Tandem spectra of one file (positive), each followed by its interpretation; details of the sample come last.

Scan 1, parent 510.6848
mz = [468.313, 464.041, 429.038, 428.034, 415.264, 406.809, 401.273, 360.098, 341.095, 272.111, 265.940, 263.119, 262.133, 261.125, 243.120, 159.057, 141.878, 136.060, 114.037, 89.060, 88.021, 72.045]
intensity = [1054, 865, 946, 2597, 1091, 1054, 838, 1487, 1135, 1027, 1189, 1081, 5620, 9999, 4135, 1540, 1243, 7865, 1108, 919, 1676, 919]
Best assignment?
Likely multiply charged ion. This ion alone may not settle the call. Observed at 11.6 min. CE 15.

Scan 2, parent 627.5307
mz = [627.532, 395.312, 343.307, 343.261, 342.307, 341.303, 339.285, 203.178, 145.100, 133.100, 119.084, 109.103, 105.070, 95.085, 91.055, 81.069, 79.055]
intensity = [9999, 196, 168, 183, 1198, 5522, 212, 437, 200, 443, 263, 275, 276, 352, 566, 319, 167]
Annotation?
Best ion formula, uncertain: C41H71O4+. Observed at 11.6 min. CE 15.
Peaks: 81.069 C6H9+; 91.055 C7H7+; 95.085 C7H11+; 105.070 C8H9+; 109.103 C8H13+; 119.084 C9H11+; 133.100 C10H13+; 203.178 C15H23+; 341.303 C21H41O3+; 627.532 precursor

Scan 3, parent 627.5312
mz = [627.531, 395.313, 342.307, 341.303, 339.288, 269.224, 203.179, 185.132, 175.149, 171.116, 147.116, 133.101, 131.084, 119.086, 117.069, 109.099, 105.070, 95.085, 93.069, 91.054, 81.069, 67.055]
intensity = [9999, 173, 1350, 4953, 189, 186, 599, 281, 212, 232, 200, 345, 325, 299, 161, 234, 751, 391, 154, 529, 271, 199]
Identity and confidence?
Best ion formula, uncertain: C41H71O4+. Observed at 11.5 min. CE 15.
Peaks: 67.055 C5H7+; 81.069 C6H9+; 91.054 C7H7+; 95.085 C7H11+; 105.070 C8H9+; 109.099 C8H13+; 119.086 C9H11+; 131.084 C10H11+; 133.101 C10H13+; 147.116 C11H15+; 171.116 C13H15+; 175.149 C13H19+; 185.132 C14H17+; 203.179 C15H23+; 341.303 C21H41O3+; 627.531 precursor

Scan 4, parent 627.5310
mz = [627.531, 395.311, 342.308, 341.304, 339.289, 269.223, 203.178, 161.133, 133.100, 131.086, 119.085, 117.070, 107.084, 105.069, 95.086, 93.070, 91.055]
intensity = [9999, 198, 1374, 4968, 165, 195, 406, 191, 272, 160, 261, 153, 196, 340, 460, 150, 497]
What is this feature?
Best ion formula, uncertain: C41H71O4+. Observed at 11.5 min. CE 15.
Peaks: 91.055 C7H7+; 95.086 C7H11+; 105.069 C8H9+; 119.085 C9H11+; 133.100 C10H13+; 203.178 C15H23+; 341.304 C21H41O3+; 627.531 precursor

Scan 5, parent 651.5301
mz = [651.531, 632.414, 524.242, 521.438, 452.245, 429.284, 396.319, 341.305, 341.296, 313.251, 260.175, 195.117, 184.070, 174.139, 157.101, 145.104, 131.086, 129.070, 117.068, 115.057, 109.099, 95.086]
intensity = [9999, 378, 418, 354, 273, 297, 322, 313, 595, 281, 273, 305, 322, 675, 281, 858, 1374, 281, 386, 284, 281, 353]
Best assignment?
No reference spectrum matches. No confident formula. Observed at 11.6 min. CE 15.

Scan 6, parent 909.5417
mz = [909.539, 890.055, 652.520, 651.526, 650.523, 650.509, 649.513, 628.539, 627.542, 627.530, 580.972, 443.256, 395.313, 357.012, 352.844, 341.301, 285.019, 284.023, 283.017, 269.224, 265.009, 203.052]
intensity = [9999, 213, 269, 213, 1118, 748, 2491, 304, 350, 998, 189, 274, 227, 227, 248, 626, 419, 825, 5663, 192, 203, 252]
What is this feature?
C47H83NaO13P+; most likely C47H83O13P as [M+Na]+. No structure assigned. Likely class: Glycerophospholipids. Observed at 11.5 min. CE 15.
Peaks: 341.301 C21H41O3+; 909.539 precursor

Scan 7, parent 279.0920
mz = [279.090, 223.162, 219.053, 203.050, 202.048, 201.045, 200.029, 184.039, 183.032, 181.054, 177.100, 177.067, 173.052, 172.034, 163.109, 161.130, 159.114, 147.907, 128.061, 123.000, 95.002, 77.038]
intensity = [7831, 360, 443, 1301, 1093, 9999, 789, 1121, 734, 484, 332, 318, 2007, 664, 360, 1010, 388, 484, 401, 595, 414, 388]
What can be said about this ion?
Tentatively Triphenylphosphine oxide, O=P(c1ccccc1)(c1ccccc1)c1ccccc1 (C18H15OP, [M+H]+). Likely class: Benzene and substituted derivatives. Observed at 11.5 min. CE 15.
Peaks: 123.000 C6H4OP+; 201.045 C12H10OP+ (C6H6 lost); 279.090 precursor
Ranked candidates for C18H15OP [M+H]+: Triphenylphosphine oxide, O=P(c1ccccc1)(c1ccccc1)c1ccccc1 61%; not listed 39%

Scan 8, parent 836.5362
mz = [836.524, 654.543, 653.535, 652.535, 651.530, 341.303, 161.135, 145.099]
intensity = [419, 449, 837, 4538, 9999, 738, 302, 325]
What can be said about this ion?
Best ion formula, uncertain: C46H79NO10P+. This scan alone may not settle the call. Observed at 11.6 min. CE 15.

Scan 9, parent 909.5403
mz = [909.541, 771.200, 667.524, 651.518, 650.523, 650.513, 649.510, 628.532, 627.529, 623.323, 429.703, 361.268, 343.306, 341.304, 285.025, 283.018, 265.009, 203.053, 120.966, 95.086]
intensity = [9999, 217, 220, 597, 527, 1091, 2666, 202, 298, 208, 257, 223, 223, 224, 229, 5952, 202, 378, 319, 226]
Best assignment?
C47H83NaO13P+; most likely C47H83O13P as [M+Na]+. No structure assigned. Likely class: Glycerophospholipids. Observed at 11.6 min. CE 15.

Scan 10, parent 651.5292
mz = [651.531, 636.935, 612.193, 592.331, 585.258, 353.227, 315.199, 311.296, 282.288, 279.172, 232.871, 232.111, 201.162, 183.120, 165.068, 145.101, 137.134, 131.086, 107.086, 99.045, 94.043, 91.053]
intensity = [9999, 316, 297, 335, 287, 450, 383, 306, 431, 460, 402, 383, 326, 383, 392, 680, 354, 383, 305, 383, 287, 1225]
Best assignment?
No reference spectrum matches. No confident formula. Observed at 11.5 min. CE 15.

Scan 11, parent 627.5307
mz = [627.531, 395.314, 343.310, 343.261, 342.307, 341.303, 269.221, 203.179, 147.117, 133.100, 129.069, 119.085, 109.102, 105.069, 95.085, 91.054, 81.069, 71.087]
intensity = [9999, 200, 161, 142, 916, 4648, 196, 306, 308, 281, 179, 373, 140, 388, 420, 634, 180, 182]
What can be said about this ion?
Best ion formula, uncertain: C41H71O4+. Observed at 11.6 min. CE 15.
Peaks: 91.054 C7H7+; 95.085 C7H11+; 105.069 C8H9+; 119.085 C9H11+; 133.100 C10H13+; 147.117 C11H15+; 203.179 C15H23+; 341.303 C21H41O3+; 395.314 C24H43O4+; 627.531 precursor

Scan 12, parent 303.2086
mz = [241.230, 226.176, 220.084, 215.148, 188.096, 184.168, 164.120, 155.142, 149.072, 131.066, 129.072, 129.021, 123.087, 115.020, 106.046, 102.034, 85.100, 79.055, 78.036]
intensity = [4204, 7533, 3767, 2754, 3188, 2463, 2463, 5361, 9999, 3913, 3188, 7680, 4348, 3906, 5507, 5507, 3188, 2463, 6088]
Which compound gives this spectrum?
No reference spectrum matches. No confident formula. Observed at 11.5 min. CE 15.

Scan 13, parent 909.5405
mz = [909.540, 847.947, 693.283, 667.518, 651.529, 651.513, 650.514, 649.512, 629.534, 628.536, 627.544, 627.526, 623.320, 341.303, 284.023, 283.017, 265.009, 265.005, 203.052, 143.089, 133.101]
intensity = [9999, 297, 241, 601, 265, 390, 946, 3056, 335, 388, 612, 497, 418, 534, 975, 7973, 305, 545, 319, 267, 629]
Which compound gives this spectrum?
C47H83NaO13P+; most likely C47H83O13P as [M+Na]+. No structure assigned. Likely class: Glycerophospholipids. Observed at 11.5 min. CE 15.
Peaks: 133.101 C10H13+; 341.303 C21H41O3+; 909.540 precursor

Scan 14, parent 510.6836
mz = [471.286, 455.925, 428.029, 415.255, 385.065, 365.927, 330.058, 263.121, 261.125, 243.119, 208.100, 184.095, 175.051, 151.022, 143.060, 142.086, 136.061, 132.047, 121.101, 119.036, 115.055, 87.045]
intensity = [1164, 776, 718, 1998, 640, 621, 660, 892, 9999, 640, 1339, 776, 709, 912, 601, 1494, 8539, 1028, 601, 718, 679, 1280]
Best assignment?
Likely multiply charged ion. This ion alone may not settle the call. Observed at 11.6 min. CE 15.

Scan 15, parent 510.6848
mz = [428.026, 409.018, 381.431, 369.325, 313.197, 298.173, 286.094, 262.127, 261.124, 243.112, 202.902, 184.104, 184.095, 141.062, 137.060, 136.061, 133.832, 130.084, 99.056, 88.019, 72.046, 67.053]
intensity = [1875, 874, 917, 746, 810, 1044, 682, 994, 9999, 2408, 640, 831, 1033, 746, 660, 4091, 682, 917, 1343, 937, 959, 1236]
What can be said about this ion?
Likely multiply charged ion. This ion alone may not settle the call. Observed at 11.5 min. CE 15.

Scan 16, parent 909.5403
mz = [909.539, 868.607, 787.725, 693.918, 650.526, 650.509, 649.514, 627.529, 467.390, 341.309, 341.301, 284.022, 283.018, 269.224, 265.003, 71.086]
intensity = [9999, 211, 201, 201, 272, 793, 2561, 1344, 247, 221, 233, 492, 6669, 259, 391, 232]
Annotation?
C47H83NaO13P+; most likely C47H83O13P as [M+Na]+. No structure assigned. Likely class: Glycerophospholipids. Observed at 11.5 min. CE 15.

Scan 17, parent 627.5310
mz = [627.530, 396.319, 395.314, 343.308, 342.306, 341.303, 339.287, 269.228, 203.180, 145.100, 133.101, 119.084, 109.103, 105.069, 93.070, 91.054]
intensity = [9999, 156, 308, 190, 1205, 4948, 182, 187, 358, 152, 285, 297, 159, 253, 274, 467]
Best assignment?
Best ion formula, uncertain: C41H71O4+. Observed at 11.5 min. CE 15.
Peaks: 91.054 C7H7+; 93.070 C7H9+; 105.069 C8H9+; 119.084 C9H11+; 133.101 C10H13+; 203.180 C15H23+; 341.303 C21H41O3+; 395.314 C24H43O4+; 627.530 precursor

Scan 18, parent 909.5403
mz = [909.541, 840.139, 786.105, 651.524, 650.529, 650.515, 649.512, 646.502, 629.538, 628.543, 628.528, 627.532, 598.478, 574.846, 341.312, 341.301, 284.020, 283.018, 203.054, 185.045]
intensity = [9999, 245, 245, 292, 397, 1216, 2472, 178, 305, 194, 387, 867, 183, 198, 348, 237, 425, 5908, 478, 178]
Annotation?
C47H83NaO13P+; most likely C47H83O13P as [M+Na]+. No structure assigned. Likely class: Glycerophospholipids. Observed at 11.6 min. CE 15.
Peaks: 341.301 C21H41O3+; 909.541 precursor

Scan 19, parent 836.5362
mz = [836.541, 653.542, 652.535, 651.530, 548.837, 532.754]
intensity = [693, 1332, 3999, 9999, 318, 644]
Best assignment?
Best ion formula, uncertain: C46H79NO10P+. Observed at 11.6 min. CE 15.

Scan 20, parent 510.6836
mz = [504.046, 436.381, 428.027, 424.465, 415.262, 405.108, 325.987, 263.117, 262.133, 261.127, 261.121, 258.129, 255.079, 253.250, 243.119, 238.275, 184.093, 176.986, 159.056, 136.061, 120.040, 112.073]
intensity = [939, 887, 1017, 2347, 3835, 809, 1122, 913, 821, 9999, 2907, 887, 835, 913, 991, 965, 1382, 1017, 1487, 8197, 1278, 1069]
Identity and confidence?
Likely multiply charged ion. This ion alone may not settle the call. Observed at 11.6 min. CE 15.

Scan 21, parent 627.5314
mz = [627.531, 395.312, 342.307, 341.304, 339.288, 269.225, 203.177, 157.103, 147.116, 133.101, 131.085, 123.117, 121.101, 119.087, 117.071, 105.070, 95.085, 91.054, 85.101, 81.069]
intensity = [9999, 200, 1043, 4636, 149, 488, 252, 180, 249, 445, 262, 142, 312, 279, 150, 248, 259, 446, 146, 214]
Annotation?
Best ion formula, uncertain: C41H71O4+. Observed at 11.6 min. CE 15.
Peaks: 81.069 C6H9+; 91.054 C7H7+; 95.085 C7H11+; 105.070 C8H9+; 119.087 C9H11+; 121.101 C9H13+; 131.085 C10H11+; 133.101 C10H13+; 147.116 C11H15+; 203.177 C15H23+; 269.225 C20H29+; 341.304 C21H41O3+; 395.312 C24H43O4+; 627.531 precursor

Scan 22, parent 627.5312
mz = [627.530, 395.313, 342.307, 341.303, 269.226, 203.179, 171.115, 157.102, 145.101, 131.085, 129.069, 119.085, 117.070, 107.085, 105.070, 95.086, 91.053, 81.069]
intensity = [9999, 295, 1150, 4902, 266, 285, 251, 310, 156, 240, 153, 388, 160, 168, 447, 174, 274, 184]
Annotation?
Best ion formula, uncertain: C41H71O4+. Observed at 11.5 min. CE 15.
Peaks: 91.053 C7H7+; 105.070 C8H9+; 119.085 C9H11+; 131.085 C10H11+; 157.102 C12H13+; 171.115 C13H15+; 203.179 C15H23+; 269.226 C20H29+; 341.303 C21H41O3+; 395.313 C24H43O4+; 627.530 precursor

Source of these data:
Acquired on: Waters SYNAPT G2-S
